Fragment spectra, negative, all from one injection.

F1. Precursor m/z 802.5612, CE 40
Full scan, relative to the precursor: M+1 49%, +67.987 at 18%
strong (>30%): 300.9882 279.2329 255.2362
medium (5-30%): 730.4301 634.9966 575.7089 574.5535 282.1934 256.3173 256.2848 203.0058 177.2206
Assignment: Composition C43H81NO10P-; not identified further. A better scan would help confirm this. Observed at 7.2 min.

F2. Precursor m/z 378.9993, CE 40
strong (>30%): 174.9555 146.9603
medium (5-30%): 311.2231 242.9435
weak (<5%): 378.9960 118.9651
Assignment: Reads as inorganic or metal-containing ion. Estimated probability 0.80. The spectrum may be mixed. Observed at 7.3 min.

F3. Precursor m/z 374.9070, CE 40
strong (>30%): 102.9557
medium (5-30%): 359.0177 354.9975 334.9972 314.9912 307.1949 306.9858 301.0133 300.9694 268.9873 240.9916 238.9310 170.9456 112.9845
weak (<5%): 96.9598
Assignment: Probably not a sample metabolite as such: salt cluster ion, C5H5O10ClNa5-. A better scan would help confirm this. Estimated probability 0.95. The spectrum may be mixed. Observed at 7.2 min.

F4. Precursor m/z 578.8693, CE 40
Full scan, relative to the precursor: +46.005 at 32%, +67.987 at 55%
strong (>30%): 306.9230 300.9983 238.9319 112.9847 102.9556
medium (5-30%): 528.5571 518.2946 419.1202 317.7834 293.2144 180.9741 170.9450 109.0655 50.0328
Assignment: Reads as inorganic or metal-containing ion. Estimated probability 0.80. Observed at 7.3 min.

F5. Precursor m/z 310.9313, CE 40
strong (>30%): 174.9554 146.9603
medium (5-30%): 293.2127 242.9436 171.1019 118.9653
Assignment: Reads as inorganic or metal-containing ion. Estimated probability 0.80. The spectrum may be mixed. Observed at 7.2 min.

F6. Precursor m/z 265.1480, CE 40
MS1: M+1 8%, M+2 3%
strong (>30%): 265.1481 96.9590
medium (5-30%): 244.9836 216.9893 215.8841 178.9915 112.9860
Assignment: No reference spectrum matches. Candidate ion formulas, none certain: C12H25O4S-, score 0.19. Observed at 7.3 min.

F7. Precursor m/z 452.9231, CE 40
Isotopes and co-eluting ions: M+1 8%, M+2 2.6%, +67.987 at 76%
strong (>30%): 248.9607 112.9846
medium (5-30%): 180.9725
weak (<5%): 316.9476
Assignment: Reads as inorganic or metal-containing ion. Estimated probability 0.80. Observed at 7.2 min.

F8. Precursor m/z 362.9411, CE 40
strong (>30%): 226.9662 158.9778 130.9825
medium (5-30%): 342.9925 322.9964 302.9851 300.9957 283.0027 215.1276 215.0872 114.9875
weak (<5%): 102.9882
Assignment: Reads as inorganic or metal-containing ion. Estimated probability 0.80. The spectrum may be mixed. Observed at 7.2 min.

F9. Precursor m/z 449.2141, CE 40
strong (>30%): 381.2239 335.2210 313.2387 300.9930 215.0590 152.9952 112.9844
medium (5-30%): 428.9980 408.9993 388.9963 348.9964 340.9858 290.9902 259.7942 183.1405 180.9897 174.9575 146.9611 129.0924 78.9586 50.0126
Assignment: Best ion formula, uncertain: C22H32F3O6-. Another ion of the same compound would help confirm this. The spectrum may be mixed. Observed at 7.2 min.

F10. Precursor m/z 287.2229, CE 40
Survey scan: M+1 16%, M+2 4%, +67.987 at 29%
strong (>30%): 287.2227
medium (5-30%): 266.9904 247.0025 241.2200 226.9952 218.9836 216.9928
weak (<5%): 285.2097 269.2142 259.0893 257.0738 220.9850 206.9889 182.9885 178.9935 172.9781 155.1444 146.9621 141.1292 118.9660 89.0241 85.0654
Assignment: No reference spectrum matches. No confident formula. Observed at 7.2 min.

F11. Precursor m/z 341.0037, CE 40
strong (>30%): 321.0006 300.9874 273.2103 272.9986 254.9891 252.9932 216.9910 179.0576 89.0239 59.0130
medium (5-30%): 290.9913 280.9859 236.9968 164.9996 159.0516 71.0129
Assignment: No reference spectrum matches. No confident formula. The spectrum may be mixed. Observed at 7.2 min.

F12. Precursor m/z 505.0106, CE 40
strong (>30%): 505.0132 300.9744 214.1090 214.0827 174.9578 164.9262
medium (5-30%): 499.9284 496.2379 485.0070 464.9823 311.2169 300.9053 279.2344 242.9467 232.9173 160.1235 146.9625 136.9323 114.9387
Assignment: Reads as inorganic or metal-containing ion. A better scan would help confirm this. Estimated probability 0.78. The spectrum may be mixed. Observed at 7.3 min.

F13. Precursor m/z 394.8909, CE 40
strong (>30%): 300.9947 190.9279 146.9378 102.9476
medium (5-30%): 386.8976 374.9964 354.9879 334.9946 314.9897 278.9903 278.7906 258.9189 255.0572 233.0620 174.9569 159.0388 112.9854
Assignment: Reads as inorganic or metal-containing ion. Estimated probability 0.80. The spectrum may be mixed. Observed at 7.2 min.

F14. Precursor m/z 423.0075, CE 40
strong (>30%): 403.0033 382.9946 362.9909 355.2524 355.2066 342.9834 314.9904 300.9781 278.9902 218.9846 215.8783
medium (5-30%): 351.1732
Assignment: Reads as inorganic or metal-containing ion. A better scan would help confirm this. Estimated probability 0.78. The spectrum may be mixed. Observed at 7.3 min.

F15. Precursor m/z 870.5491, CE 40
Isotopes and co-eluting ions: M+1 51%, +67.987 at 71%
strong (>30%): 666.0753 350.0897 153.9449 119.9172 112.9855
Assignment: Best ion formula, uncertain: C46H81NO12P-. A better scan would help confirm this. Much of the strong signal is not assigned to this ion. Observed at 7.3 min.

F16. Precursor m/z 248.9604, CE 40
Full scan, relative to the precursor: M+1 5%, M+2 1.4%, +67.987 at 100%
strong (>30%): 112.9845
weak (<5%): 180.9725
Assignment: Probably not a sample metabolite as such: salt cluster ion, C4O4F6Na-. Estimated probability 0.97. Observed at 7.3 min.

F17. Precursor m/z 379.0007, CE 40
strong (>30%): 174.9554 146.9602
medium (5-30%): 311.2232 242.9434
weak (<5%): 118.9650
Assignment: Reads as inorganic or metal-containing ion. Estimated probability 0.80. The spectrum may be mixed. Observed at 7.3 min.

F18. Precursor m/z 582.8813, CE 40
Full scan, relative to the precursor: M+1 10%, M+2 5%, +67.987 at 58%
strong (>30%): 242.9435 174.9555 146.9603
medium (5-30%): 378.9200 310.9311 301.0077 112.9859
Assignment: Reads as inorganic or metal-containing ion. Estimated probability 0.80. Observed at 7.2 min.

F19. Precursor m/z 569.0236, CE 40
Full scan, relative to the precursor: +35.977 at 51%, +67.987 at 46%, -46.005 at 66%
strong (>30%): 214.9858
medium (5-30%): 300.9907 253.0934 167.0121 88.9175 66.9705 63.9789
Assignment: Reads as inorganic or metal-containing ion. Estimated probability 0.65. Observed at 7.2 min.

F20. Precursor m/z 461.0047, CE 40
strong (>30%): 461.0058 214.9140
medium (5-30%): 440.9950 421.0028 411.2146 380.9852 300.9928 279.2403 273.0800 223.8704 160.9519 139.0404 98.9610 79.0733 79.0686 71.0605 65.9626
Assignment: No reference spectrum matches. No confident formula. The spectrum may be mixed. Observed at 7.3 min.

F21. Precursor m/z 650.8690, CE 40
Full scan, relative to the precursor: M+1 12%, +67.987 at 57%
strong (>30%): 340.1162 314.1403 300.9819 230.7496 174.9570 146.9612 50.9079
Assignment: Reads as inorganic or metal-containing ion. Estimated probability 0.65. Observed at 7.2 min.

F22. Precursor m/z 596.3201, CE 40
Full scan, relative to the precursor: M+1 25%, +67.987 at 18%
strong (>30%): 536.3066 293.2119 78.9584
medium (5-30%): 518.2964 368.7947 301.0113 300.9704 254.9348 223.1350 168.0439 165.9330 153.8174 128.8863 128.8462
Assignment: A weak lead: LPC 18:2;O2, C26H50NO9P, [M+HCOO]-. Estimated probability 0.56. Observed at 7.3 min.

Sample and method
Species: Triticum aestivum
Acquired on: Thermo Q Exactive HF-X Orbitrap
Run details: strain: Zhengmai 7698; method: negative polarity, C18; material: grain; extract: 80% methanol; cultivar: ZM7698; chromatography: Reversed phase; Thermo Hypersil GOLD C18 (100 x 2.1mm, 1.9um)
Title: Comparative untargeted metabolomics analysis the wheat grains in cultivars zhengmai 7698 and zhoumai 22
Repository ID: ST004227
